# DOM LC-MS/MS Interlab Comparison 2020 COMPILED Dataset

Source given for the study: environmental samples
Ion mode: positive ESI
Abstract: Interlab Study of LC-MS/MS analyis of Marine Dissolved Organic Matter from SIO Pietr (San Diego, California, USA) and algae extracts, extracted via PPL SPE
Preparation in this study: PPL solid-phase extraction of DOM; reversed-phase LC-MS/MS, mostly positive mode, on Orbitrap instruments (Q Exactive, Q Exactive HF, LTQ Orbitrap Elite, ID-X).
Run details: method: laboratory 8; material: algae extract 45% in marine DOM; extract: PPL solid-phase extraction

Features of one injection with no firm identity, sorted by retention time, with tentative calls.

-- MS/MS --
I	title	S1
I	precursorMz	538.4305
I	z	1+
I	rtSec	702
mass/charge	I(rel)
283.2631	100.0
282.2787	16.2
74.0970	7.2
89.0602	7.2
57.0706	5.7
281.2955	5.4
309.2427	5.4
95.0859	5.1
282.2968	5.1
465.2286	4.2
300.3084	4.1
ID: Peaks explained: 283.2631 C18H35O2+, 282.2787 C18H36NO+. [M+NH4]+ of C28H56O8; a weak lead is CCCCCCCCCCCCCCCC(=O)OCCOCCOCCOCCOCCOCCO or something close to it.
Candidates for C28H56O8 [M+NH4]+, with the chance of each: 0.55 CCCCCCCCCCCCCCCC(=O)OCCOCCOCCOCCOCCOCCO; 0.45 something else

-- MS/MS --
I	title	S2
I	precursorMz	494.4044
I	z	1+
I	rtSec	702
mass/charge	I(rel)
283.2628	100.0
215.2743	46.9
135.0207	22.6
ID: Best ion formula, uncertain: C26H56NO7+. Another ion of the same compound would help confirm this. Some main peaks are unassigned, so the spectrum may be mixed.

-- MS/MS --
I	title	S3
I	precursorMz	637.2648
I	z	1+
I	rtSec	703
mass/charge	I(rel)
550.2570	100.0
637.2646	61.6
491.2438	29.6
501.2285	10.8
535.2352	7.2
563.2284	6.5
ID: Formula candidates: C35H41O11+ (score 0.50, explains 92%). The first would be C35H40O11 as [M+H]+.

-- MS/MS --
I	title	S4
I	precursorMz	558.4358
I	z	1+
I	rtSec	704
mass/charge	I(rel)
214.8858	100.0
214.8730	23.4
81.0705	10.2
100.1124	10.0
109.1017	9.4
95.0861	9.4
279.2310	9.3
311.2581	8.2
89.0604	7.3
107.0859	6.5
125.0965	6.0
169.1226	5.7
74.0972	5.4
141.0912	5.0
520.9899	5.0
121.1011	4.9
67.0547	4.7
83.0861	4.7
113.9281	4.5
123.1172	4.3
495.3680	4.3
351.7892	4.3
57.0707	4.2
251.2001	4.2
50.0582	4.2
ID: Best ion formula, uncertain: C31H60NO7+. Another ion of the same compound would help confirm this. Some main peaks are unassigned, so the spectrum may be mixed.

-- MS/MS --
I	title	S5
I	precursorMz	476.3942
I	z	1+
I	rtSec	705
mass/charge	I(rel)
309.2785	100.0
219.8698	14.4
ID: Formula candidates: C26H54NO6+ (score 0.10, explains 29%).

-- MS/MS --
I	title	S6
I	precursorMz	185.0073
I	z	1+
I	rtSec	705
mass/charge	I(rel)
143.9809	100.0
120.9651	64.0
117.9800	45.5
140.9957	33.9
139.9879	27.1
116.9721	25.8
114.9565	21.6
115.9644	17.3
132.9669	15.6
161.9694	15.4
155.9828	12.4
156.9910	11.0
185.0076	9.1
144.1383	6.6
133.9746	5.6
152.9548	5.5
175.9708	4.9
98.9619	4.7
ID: Reads as inorganic or metal-containing ion.

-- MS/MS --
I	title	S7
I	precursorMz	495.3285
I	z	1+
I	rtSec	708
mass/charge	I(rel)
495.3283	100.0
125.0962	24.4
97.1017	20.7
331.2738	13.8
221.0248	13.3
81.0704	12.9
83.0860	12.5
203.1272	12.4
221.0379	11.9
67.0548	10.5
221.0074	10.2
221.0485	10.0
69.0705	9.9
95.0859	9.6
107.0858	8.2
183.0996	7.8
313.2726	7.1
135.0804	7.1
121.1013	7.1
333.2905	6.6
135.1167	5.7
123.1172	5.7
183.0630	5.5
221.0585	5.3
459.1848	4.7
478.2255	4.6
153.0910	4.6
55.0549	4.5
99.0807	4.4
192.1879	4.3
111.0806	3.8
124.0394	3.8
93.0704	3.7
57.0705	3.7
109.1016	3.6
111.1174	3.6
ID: Fragments with one fitting formula: 125.0962 C8H13O+, 97.1017 C7H13+, 81.0704 C6H9+.

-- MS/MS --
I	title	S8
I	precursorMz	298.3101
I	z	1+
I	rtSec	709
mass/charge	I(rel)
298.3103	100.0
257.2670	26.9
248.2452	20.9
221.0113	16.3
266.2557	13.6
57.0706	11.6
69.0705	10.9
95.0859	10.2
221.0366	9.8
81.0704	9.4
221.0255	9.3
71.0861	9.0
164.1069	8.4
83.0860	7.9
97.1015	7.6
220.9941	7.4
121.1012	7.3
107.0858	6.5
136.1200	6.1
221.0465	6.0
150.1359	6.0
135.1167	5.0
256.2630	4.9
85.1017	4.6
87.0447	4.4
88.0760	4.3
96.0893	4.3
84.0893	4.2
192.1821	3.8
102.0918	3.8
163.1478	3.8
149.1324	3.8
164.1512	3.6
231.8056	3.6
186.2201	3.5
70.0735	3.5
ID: Fragments: 95.0859 C7H11+, 69.0705 C5H9+, 57.0706 C4H9+. Best ion formula, uncertain: C19H40NO+.

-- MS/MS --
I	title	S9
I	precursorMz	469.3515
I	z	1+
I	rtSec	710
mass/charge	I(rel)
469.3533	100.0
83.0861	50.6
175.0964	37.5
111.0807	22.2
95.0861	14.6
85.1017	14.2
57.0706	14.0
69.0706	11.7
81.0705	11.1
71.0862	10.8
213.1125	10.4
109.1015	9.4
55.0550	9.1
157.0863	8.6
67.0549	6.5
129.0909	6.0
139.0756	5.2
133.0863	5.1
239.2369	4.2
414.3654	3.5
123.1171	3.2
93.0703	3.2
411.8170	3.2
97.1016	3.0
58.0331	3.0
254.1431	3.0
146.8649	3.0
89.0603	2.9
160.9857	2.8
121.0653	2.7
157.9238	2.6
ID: Best ion formula, uncertain: C27H49O6+.

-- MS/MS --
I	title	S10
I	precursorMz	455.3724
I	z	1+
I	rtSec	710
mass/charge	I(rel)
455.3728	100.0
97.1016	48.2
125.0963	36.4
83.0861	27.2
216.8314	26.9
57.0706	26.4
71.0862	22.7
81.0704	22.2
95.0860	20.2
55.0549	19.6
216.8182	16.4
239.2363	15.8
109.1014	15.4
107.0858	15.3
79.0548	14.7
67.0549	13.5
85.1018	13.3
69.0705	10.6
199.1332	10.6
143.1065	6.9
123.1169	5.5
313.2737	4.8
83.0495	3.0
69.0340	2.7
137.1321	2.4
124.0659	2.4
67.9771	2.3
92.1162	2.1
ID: Main product ions: 125.0963 C8H13O+, 97.1016 C7H13+, 83.0861 C6H11+, 57.0706 C4H9+. Best ion formula, uncertain: C27H51O5+. Likely class: Glycerolipids.

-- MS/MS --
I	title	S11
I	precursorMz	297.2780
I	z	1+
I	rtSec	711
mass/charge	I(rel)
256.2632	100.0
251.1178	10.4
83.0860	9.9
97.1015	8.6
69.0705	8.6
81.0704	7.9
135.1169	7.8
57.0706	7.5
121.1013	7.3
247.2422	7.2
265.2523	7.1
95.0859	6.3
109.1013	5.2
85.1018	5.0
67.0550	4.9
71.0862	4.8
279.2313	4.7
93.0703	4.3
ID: Main product ions: 97.1015 C7H13+, 83.0860 C6H11+, 81.0704 C6H9+, 69.0705 C5H9+. C19H37O2+; most likely C19H36O2 as [M+H]+. No structure assigned. Some main peaks are unassigned, so the spectrum may be mixed.

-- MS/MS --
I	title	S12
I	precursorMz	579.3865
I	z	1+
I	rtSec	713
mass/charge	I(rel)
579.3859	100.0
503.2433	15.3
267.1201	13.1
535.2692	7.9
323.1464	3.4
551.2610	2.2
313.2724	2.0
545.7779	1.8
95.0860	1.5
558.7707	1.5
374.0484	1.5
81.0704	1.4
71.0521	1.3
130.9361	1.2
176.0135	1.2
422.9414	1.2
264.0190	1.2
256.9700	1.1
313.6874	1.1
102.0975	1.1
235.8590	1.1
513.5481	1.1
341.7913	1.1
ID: Composition C31H56NaO8+; not identified further. Another ion of the same compound would help confirm this.

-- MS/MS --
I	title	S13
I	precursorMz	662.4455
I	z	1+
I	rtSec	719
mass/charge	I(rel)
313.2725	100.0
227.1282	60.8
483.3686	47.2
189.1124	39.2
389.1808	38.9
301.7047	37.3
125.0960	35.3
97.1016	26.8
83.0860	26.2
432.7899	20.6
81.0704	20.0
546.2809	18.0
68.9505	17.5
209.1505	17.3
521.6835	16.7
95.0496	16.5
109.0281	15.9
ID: Fragments with one fitting formula: 97.1016 C7H13+, 83.0860 C6H11+, 81.0704 C6H9+.

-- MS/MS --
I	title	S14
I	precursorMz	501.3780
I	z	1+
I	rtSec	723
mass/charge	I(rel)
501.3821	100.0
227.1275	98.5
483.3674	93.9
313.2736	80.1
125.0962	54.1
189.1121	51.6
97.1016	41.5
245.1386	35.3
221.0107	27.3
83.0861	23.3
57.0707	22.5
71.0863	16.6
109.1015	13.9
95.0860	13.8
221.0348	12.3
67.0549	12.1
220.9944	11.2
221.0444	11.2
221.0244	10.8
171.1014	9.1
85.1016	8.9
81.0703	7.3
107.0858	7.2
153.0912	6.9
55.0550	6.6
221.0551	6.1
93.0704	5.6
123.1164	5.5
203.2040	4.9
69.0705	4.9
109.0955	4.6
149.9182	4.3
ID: Best ion formula, uncertain: C28H53O7+.

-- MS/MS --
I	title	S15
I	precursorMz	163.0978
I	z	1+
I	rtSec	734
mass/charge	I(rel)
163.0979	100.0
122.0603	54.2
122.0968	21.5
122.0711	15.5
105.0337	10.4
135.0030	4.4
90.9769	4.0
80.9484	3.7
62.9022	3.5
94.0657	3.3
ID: Composition C8H11N4+; not identified further. A better scan would help confirm this.

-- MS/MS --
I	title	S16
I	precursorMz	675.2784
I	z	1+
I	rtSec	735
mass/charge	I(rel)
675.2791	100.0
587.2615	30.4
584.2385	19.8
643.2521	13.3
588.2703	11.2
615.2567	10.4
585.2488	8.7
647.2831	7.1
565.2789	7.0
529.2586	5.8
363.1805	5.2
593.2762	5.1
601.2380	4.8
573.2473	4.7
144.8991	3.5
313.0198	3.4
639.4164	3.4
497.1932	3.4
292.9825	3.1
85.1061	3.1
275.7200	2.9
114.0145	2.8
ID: Assigned ions: 643.2521 C36H36N4NaO6+, 615.2567 C35H36N4NaO5+. C37H40N4NaO7+; most likely C37H40N4O7 as [M+Na]+. No structure assigned. Likely class: Tetrapyrroles and derivatives.
Candidates for C37H40N4O7 [M+Na]+, with the chance of each: 0.08 C=Cc1c(C)c2cc3nc(c4c5nc(cc6[nH]c(cc1[nH]2)c(C)c6CC)C(C)=C5C(=O)OC4(OC)C(=O)OC)C(CCC(=O)OC)C3C; 0.04 C=Cc1c(C)c2cc3nc(c(C(=O)C(=O)OC)c4nc(cc5[nH]c(cc1[nH]2)c(C)c5CC)C(C)=C4C(=O)OC)C(CCC(=O)OC)C3C (in silico); 0.88 something else
